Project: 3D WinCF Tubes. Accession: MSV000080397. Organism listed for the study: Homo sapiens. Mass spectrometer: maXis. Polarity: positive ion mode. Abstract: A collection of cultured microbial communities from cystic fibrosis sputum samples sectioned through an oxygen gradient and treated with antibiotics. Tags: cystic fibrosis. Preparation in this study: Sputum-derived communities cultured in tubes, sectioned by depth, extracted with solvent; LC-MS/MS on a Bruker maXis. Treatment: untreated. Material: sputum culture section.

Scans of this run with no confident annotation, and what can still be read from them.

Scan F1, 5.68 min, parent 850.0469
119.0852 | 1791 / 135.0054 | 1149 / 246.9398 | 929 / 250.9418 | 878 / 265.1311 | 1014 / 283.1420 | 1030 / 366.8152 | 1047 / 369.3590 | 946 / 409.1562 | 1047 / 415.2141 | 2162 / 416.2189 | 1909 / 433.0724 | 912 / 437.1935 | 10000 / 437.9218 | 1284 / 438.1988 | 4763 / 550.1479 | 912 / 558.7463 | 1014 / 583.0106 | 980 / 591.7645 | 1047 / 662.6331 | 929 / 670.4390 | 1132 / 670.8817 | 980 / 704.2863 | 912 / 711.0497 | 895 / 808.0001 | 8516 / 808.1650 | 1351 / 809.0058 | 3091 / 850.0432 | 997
Neutral losses: C3H6 to 808.0001. Small ions: 119.0852 C9H11+.

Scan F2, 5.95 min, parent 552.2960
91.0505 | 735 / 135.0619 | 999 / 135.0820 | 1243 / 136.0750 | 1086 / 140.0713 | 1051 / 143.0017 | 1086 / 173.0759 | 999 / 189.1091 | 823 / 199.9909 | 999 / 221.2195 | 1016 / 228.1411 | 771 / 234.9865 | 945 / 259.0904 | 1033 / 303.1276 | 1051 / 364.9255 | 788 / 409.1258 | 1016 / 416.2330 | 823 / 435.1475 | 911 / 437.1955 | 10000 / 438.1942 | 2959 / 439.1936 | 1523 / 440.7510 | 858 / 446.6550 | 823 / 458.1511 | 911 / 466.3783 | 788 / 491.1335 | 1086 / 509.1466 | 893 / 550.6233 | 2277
Small ions: 140.0713 C7H10NO2+.

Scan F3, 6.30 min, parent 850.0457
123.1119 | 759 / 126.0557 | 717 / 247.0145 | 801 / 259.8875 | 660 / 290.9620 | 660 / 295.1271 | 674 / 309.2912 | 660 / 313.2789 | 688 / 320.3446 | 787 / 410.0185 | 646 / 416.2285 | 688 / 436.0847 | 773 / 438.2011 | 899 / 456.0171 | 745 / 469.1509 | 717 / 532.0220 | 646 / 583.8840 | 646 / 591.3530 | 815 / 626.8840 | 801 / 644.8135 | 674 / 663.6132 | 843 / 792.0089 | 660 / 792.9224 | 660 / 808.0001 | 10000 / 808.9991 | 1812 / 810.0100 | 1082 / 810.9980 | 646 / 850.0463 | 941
Neutral losses: C3H6 to 808.0001. Small ions: 126.0557 C6H8NO2+.

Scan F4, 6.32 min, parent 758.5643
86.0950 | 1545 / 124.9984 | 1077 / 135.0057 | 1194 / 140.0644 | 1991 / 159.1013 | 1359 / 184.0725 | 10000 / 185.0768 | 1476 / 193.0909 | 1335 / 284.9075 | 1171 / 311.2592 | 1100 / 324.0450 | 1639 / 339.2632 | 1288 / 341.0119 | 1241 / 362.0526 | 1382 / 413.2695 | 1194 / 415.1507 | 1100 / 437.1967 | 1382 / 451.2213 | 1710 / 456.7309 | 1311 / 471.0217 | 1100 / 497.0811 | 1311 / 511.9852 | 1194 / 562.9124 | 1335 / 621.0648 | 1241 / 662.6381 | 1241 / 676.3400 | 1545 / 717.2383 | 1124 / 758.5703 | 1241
Best ion formula, uncertain: C42H81NO8P+.

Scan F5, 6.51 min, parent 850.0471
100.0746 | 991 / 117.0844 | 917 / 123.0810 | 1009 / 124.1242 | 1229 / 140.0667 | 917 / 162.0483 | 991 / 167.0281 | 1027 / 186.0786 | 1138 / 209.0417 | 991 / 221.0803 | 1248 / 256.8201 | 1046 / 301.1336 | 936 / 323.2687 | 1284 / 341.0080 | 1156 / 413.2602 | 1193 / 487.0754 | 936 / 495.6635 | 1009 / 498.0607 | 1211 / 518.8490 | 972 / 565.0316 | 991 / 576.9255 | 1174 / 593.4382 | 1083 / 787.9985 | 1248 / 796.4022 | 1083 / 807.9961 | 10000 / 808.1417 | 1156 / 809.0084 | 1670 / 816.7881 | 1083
Neutral losses: C3H6 to 807.9961. Small ions: 123.0810 C8H11O+.

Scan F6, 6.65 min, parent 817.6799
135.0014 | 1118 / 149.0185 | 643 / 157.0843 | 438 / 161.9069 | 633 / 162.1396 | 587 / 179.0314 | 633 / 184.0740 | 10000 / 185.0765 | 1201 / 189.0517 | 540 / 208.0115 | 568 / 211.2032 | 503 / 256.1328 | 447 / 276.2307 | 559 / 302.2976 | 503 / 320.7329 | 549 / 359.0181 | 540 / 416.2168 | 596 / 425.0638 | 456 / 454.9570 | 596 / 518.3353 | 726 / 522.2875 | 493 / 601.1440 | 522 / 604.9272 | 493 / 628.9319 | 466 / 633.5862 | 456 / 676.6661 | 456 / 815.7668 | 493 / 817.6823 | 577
A weak lead: PC O-38:2, C46H90NO7P, [M+NH4]+. (p = 0.57).
Peak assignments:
m/z 157.0843 C8H13O3+
m/z 189.0517 C4H14O6P+
m/z 211.2032 C14H27O+
m/z 256.1328 C16H18NO2+
m/z 276.2307 C18H30NO+
m/z 416.2168 C20H35NO6P+
m/z 633.5862 C40H77N2O3+
m/z 817.6823 precursor

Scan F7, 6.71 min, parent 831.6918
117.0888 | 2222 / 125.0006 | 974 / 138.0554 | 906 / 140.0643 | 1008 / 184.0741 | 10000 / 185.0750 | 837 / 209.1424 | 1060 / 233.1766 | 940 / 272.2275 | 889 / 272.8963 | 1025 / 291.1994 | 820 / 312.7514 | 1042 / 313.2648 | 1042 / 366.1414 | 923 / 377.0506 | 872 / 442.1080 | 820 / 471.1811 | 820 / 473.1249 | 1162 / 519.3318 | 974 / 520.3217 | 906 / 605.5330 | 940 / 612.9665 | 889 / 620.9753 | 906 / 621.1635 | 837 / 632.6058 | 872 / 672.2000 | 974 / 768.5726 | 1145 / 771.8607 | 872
Best ion formula, uncertain: C47H96N2O7P+. This scan alone may not settle the call. (p = 0.72).
Peak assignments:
m/z 125.0006 C2H6O4P+
m/z 138.0554 C7H8NO2+

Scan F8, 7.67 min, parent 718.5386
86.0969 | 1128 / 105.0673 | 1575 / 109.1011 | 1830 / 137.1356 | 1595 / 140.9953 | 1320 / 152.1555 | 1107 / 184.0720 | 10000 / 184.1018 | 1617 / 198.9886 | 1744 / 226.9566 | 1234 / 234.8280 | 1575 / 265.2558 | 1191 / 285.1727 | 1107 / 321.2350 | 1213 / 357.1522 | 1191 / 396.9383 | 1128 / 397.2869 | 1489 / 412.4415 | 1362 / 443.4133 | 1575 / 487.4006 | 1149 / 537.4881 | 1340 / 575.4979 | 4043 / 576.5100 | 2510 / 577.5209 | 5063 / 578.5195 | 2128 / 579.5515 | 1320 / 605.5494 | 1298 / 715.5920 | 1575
Best ion formula, uncertain: C39H77NO8P+. Class: Glycerophospholipids. (p = 0.84).
Peak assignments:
m/z 86.0969 C5H12N+
m/z 109.1011 C8H13+
m/z 140.9953 C2H6O5P+
m/z 397.2869 C23H42O3P+
m/z 537.4881 C34H65O4+
m/z 576.5100 C33H71NO4P+
m/z 577.5209 C37H69O4+

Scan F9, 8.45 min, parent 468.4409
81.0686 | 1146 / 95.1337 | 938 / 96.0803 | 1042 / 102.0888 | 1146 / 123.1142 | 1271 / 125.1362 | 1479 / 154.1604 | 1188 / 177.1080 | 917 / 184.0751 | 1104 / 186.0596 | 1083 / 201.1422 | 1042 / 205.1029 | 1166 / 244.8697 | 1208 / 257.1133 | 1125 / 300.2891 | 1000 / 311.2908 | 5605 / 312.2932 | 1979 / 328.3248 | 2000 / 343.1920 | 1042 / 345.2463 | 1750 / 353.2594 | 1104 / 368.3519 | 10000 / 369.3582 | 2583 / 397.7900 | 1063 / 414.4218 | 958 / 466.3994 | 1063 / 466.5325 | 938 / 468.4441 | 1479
Best ion formula, uncertain: C29H58NO3+.

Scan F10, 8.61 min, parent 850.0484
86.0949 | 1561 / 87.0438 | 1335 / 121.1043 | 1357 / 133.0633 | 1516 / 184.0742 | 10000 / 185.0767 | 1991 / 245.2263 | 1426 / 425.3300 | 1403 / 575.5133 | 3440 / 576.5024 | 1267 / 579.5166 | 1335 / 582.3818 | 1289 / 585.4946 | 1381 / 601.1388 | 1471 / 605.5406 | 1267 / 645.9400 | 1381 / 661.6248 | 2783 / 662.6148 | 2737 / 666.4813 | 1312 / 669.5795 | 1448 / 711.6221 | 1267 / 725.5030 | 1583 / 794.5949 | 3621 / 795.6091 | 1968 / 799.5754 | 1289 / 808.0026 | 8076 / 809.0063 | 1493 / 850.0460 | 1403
Neutral losses: C3H6 to 808.0026. Small ions: 87.0438 C4H7O2+, 86.0949 C5H12N+.

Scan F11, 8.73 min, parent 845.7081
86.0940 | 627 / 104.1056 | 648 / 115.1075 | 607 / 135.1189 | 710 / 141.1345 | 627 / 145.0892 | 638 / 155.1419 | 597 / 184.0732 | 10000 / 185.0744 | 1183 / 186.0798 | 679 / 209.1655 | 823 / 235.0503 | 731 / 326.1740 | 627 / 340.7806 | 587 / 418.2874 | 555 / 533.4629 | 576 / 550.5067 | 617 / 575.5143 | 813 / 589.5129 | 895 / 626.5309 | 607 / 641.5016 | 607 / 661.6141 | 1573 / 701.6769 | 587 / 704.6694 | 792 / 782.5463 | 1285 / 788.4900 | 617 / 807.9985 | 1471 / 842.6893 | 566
Best ion formula, uncertain: C48H98N2O7P+. (p = 0.74).
Peak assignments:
m/z 104.1056 C5H14NO+
m/z 155.1419 C10H19O+
m/z 575.5143 C34H72O4P+
m/z 661.6141 C43H81O4+
m/z 704.6694 C42H91NO4P+

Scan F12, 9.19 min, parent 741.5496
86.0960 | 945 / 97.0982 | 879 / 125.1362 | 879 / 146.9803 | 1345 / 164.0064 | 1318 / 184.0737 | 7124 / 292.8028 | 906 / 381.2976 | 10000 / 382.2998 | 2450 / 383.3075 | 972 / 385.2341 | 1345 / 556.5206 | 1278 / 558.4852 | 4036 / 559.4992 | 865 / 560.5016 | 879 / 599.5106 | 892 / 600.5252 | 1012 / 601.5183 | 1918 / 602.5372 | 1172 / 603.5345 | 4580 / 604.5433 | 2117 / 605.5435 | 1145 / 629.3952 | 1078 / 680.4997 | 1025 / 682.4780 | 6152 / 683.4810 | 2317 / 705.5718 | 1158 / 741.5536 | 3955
Best ion formula, uncertain: C39H79N2NaO7P+. (p = 0.57).
Peak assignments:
m/z 86.0960 C5H12N+
m/z 164.0064 C2H8NNaO4P+
m/z 604.5433 C35H75NO4P+
m/z 680.4997 C37H72NNaO6P+ (C2H7NO lost)
m/z 682.4780 C36H70NNaO7P+ (C3H9N lost)
m/z 741.5536 precursor

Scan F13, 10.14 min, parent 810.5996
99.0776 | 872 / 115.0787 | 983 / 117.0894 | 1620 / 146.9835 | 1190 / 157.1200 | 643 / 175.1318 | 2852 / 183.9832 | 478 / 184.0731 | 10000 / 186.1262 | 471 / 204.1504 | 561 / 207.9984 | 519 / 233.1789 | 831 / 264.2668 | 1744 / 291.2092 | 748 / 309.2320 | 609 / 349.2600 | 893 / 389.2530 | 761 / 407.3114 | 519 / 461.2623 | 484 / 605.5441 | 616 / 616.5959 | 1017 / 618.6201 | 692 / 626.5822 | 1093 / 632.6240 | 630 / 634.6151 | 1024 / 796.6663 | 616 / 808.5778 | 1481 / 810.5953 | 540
Likely formula C46H84NO8P ([M+H]+, ion C46H85NO8P+). Class: Glycerophospholipids. (p = 0.96).
Peak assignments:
m/z 117.0894 C6H13O2+
m/z 146.9835 C4H4O4P+
m/z 175.1318 C9H19O3+
m/z 186.1262 C13H16N+
m/z 207.9984 C5H7NO6P+
m/z 264.2668 C18H34N+
m/z 407.3114 C25H43O4+
m/z 461.2623 C23H42O7P+
m/z 810.5953 precursor

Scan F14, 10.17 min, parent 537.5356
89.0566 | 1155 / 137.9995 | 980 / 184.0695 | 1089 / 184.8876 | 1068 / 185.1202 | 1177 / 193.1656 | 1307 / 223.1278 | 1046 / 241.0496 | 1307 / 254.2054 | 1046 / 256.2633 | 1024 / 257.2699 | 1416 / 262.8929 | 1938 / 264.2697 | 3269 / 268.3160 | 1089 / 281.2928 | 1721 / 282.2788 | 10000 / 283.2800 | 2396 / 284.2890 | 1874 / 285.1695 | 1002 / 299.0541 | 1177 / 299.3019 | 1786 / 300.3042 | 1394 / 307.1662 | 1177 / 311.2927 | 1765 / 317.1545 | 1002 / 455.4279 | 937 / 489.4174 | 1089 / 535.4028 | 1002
Best ion formula, uncertain: C34H69N2O2+. This spectrum alone may not be enough to confirm it.

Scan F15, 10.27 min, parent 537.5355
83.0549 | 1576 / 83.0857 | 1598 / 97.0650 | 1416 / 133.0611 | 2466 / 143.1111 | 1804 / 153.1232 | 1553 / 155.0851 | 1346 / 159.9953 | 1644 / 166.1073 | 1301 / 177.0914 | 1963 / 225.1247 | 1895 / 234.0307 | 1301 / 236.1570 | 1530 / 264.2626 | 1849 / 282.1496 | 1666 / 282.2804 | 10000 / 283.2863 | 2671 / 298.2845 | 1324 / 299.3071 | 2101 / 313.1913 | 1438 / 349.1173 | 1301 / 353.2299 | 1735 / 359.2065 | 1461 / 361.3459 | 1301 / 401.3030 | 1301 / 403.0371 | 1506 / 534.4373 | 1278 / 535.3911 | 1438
Composition C34H69N2O2+; not identified further. This scan alone may not settle the call.

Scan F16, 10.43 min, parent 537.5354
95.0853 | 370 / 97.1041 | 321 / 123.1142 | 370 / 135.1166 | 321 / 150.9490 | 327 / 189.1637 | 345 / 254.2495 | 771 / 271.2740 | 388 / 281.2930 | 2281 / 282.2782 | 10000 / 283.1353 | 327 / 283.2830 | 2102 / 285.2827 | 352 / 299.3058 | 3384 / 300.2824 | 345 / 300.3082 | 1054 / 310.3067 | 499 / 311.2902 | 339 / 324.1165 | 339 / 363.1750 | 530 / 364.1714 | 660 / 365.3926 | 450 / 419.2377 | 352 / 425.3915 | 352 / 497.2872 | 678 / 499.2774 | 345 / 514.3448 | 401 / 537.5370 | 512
[M+H]+ of C34H68N2O2; a weak lead is N-[2-(hexadecanoylamino)ethyl]hexadecanamide, CCCCCCCCCCCCCCCC(=O)NCCNC(=O)CCCCCCCCCCCCCCC or something close to it. This scan alone may not settle the call. (p = 0.50).
Peak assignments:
m/z 281.2930 C18H37N2+
m/z 282.2782 C18H36NO+
m/z 299.3058 C18H39N2O+
m/z 310.3067 C20H40NO+
m/z 537.5370 precursor
Candidates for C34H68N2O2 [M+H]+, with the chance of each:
32% N-[2-(hexadecanoylamino)ethyl]hexadecanamide, CCCCCCCCCCCCCCCC(=O)NCCNC(=O)CCCCCCCCCCCCCCC
68% other

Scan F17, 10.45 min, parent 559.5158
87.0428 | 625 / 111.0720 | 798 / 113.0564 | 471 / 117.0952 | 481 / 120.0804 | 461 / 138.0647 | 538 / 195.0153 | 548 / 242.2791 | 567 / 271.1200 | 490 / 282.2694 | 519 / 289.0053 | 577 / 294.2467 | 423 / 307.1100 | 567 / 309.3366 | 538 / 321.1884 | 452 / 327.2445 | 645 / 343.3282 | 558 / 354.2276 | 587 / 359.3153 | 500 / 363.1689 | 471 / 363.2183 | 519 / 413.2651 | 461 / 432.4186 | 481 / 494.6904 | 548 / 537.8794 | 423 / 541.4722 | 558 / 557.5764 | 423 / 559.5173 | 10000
Best ion formula, uncertain: C34H68N2NaO2+. This ion alone may not settle the call.

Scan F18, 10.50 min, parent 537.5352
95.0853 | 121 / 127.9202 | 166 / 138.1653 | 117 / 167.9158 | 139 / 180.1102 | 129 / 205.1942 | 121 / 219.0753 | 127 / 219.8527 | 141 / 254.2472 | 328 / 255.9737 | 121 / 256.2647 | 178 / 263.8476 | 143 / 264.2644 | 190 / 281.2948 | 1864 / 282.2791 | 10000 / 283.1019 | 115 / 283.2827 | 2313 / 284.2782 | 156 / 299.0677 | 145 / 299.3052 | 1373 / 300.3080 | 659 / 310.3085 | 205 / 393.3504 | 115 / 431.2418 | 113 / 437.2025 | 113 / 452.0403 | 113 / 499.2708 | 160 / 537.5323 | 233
[M+H]+ of C34H68N2O2; a weak lead is N-[2-(hexadecanoylamino)ethyl]hexadecanamide, CCCCCCCCCCCCCCCC(=O)NCCNC(=O)CCCCCCCCCCCCCCC or something close to it. Class: Fatty Acyls. (p = 0.66).
Peak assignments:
m/z 281.2948 C18H37N2+
m/z 282.2791 C18H36NO+
m/z 299.3052 C18H39N2O+
m/z 537.5323 precursor
Candidates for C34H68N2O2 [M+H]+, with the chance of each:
66% N-[2-(hexadecanoylamino)ethyl]hexadecanamide, CCCCCCCCCCCCCCCC(=O)NCCNC(=O)CCCCCCCCCCCCCCC
34% other

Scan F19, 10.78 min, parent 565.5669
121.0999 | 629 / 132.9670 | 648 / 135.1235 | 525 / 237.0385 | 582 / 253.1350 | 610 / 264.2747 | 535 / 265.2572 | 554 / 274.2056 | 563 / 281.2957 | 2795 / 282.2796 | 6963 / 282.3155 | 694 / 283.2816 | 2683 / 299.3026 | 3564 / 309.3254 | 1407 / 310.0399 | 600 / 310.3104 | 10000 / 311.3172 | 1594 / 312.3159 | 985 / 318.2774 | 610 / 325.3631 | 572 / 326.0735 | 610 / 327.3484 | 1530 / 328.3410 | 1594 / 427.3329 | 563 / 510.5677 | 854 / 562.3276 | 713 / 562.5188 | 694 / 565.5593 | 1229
[M+H]+ of C36H72N2O2; a weak lead is N-[2-(hexadecanoylamino)ethyl]octadecanamide, CCCCCCCCCCCCCCCCCC(=O)NCCNC(=O)CCCCCCCCCCCCCCC or something close to it. (p = 0.67).
Peak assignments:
m/z 121.0999 C9H13+
m/z 281.2957 C18H37N2+
m/z 282.2796 C18H36NO+
m/z 282.3155 C19H40N+
m/z 299.3026 C18H39N2O+
m/z 309.3254 C20H41N2+
m/z 310.3104 C20H40NO+
m/z 565.5593 precursor
Candidates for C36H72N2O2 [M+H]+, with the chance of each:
67% N-[2-(hexadecanoylamino)ethyl]octadecanamide, CCCCCCCCCCCCCCCCCC(=O)NCCNC(=O)CCCCCCCCCCCCCCC
33% other
